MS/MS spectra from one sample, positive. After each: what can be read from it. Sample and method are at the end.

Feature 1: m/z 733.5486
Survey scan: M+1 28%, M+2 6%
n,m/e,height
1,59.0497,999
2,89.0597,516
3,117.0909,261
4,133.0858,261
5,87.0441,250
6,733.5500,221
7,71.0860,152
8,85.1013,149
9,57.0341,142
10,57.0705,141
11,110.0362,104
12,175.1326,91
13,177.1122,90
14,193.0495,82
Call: C36H78NO13+; most likely C36H74O13 as [M+NH4]+. No structure assigned. What was isolated is the M+1 isotope of that ion. Retention 14.1 min. Collision energy 30.

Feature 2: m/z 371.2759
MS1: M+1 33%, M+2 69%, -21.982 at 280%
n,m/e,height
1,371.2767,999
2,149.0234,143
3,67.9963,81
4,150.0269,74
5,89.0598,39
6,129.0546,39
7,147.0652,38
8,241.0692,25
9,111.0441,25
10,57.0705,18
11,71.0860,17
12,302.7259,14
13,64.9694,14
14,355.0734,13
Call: The ion is C19H40NaO5+. This ion alone may not settle the call. Retention 13.8 min. Collision energy 30.

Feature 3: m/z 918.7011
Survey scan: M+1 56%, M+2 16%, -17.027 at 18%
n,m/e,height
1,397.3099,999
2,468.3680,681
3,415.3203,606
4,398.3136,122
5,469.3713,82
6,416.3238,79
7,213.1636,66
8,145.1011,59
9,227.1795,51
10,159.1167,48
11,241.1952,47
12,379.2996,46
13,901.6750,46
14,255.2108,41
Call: Tentatively trihydroxycholestanoic acid, CC(CCCC(C)C1CCC2C3C(O)CC4CC(O)CCC4(C)C3CC(O)C12C)C(=O)O (C27H46O5, [2M+NH4]+). This ion alone may not settle the call. Retention 13.2 min. Collision energy 30.

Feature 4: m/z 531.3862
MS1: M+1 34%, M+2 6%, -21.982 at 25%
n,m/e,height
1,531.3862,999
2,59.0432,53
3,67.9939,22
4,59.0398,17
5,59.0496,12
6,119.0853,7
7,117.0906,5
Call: The ion is C27H56NaO8+. This ion alone may not settle the call. Retention 14.5 min. Collision energy 30.

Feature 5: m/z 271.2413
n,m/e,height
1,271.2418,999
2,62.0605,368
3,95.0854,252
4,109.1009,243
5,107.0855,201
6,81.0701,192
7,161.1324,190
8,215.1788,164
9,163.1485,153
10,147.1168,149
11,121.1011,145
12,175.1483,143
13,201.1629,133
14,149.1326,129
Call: Precursor loses C4H8 to 215.1788. Fragment formulas: 215.1788 C16H23+, 161.1324 C12H17+, 109.1009 C8H13+, 107.0855 C8H11+, 95.0854 C7H11+, 81.0701 C6H9+. The ion is C20H31+. Retention 13.6 min. Collision energy 30.

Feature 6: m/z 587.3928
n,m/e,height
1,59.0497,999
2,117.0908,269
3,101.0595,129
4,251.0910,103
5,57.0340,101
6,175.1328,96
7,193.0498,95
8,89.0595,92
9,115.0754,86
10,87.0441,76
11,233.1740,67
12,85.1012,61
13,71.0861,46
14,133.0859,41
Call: Candidate ion formulas, none certain: C35H55O7+ 0.77; C28H60O10P+ 0.19. Under C35H55O7+: main product ions: 251.0910 C13H15O5+, 117.0908 C6H13O2+, 101.0595 C5H9O2+, 59.0497 C3H7O+. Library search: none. The spectrum may be mixed. Retention 14.9 min. Collision energy 30.

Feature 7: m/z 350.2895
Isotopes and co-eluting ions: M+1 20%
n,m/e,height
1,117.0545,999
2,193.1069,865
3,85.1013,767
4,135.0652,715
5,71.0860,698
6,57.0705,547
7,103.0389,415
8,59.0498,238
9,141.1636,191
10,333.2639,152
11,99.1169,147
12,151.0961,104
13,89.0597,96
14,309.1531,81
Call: Precursor loses NH3 to 333.2639. C18H40NO5+; most likely C18H36O5 as [M+NH4]+. No structure assigned. This scan alone may not settle the call. Retention 14.6 min. Collision energy 30.

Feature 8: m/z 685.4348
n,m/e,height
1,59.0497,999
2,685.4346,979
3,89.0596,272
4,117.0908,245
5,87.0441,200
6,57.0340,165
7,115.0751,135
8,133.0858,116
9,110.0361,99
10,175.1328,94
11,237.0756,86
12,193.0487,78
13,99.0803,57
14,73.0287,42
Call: Tentatively Tris(2,4-di-tert-butylphenyl)phosphate, CC(C)(C)c1ccc(OP(=O)(Oc2ccc(C(C)(C)C)cc2C(C)(C)C)Oc2ccc(C(C)(C)C)cc2C(C)(C)C)c(C(C)(C)C)c1 (C42H63O4P, [M+Na]+). This ion alone may not settle the call. The spectrum may be mixed. Retention 14.9 min. Collision energy 30.

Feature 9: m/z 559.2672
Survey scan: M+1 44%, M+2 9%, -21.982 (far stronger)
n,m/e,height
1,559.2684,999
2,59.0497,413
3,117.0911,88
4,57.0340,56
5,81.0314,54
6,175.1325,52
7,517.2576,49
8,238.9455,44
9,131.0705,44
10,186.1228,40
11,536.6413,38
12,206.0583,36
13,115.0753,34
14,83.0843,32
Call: Precursor loses C2H2O to 517.2576. Small ions: 131.0705 C6H11O3+, 117.0911 C6H13O2+, 115.0753 C6H11O2+, 59.0497 C3H7O+, 57.0340 C3H5O+. Candidate ion formulas, none certain: C33H36N4NaO3+ 0.09. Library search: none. Retention 14.9 min. Collision energy 30.

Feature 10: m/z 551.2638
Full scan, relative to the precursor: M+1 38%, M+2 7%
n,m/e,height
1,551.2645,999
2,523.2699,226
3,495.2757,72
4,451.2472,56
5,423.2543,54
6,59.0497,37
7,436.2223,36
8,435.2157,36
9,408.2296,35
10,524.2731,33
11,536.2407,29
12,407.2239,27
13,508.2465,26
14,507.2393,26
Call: Precursor loses CO to 523.2699. Small ions: 59.0497 C3H7O+. No formula scored well. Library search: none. Retention 14.3 min. Collision energy 30.

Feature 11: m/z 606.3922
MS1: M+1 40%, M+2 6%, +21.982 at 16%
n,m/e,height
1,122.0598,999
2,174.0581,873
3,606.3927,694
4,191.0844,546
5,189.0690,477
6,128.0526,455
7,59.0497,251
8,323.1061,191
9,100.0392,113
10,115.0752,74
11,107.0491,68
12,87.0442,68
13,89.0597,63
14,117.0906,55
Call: Fragments: 174.0581 C7H12NO2S+, 128.0526 C6H10NS+, 122.0598 C7H8NO+, 59.0497 C3H7O+. C33H56N3O5S+; most likely C33H55N3O5S as [M+H]+. No structure assigned. Likely class: Carboxylic acids and derivatives. Retention 14.7 min. Collision energy 30.
Chance of each structure for C33H55N3O5S [M+H]+: CCCCCCCCCCCCCCCCCC(=O)NC(C(=O)NCC1NC(C(=O)O)C(C)(C)S1)c1ccc(O)cc1 (in silico): 14%; CCCCCCCCCCCCCCCCCC(=O)Oc1ccc(C(N)C(=O)NCC2NC(C(=O)O)C(C)(C)S2)cc1 (in silico): 3%; something else: 83%

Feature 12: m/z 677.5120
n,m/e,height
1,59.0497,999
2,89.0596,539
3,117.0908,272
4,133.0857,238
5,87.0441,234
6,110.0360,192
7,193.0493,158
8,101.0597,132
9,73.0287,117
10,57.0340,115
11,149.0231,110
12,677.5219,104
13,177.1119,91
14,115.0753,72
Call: Small ions: 133.0857 C6H13O3+, 117.0908 C6H13O2+, 101.0597 C5H9O2+, 89.0596 C4H9O2+, 87.0441 C4H7O2+, 73.0287 C3H5O2+, 59.0497 C3H7O+, 57.0340 C3H5O+. Candidate ion formulas, none certain: C37H74O8P+ 0.47. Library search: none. The spectrum may be mixed. Retention 13.7 min. Collision energy 30.

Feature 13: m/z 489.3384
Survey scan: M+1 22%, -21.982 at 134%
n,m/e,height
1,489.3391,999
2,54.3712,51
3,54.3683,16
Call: The ion is C24H50NaO8+. This ion alone may not settle the call. Retention 13.6 min. Collision energy 30.

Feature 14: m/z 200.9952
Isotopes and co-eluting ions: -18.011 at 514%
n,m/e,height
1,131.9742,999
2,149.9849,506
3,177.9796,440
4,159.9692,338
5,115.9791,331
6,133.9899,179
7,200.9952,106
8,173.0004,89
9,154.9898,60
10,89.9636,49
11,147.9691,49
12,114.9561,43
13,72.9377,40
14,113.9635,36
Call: Likely inorganic or metal-containing ion. Retention 13.8 min. Collision energy 30.

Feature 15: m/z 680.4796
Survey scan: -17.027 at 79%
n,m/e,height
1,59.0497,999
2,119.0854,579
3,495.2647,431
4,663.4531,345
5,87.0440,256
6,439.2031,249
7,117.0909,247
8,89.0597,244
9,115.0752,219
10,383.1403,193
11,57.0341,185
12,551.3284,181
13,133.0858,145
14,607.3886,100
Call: Precursor loses NH3 to 663.4531. Fragment formulas: 663.4531 C42H64O4P+, 495.2647 C30H40O4P+, 119.0854 C9H11+, 59.0497 C3H7O+. Ion formula probably C42H67NO4P+. Retention 14.9 min. Collision energy 30.
Chance of each structure for C42H63O4P [M+NH4]+: Tris(2,4-di-tert-butylphenyl)phosphate, CC(C)(C)c1ccc(OP(=O)(Oc2ccc(C(C)(C)C)cc2C(C)(C)C)Oc2ccc(C(C)(C)C)cc2C(C)(C)C)c(C(C)(C)C)c1: 24%; tris(3,5-ditert-butylphenyl) phosphate, CC(C)(C)c1cc(OP(=O)(Oc2cc(C(C)(C)C)cc(C(C)(C)C)c2)Oc2cc(C(C)(C)C)cc(C(C)(C)C)c2)cc(C(C)(C)C)c1: 7%; tris(2,5-ditert-butylphenyl) phosphate, CC(C)(C)c1ccc(C(C)(C)C)c(OP(=O)(Oc2cc(C(C)(C)C)ccc2C(C)(C)C)Oc2cc(C(C)(C)C)ccc2C(C)(C)C)c1: 4%; something else: 65%

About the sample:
Mass spectrometer: Thermo Scientific Q Exactive Plus
Accession: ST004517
